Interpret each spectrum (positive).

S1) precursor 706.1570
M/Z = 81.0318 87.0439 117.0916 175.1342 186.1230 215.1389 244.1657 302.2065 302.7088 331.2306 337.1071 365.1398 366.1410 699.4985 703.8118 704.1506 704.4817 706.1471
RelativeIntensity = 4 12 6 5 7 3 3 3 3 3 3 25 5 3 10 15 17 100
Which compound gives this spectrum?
Fragments with one fitting formula: 117.0916 C6H13O2+, 87.0439 C4H7O2+. Retention time: 632 s.

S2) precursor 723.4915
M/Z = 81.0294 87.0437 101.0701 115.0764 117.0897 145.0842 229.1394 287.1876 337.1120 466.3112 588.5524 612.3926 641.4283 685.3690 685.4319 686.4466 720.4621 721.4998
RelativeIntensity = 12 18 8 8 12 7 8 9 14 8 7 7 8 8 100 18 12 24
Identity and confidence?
Fragments with one fitting formula: 101.0701 C4H9N2O+, 87.0437 C4H7O2+. Retention time: 636 s.

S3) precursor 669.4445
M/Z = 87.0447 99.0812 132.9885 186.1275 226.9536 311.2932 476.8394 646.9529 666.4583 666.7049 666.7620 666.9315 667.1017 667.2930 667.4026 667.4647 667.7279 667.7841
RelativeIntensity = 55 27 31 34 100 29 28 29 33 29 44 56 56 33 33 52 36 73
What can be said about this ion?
Fragments with one fitting formula: 99.0812 C6H11O+, 87.0447 C4H7O2+. Retention time: 652 s.

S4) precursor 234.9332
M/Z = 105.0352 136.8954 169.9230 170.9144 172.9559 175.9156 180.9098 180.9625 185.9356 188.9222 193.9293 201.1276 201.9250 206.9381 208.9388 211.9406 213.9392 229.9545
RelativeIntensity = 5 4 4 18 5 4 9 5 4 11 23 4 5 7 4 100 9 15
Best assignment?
Likely inorganic or metal-containing ion. Confidence 0.65. Retention time: 675 s.

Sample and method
Instrument: maXis
Study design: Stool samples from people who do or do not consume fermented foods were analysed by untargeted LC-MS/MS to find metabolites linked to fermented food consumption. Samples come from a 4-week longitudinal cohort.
Run type: blank
Dataset: Danone fermentation study
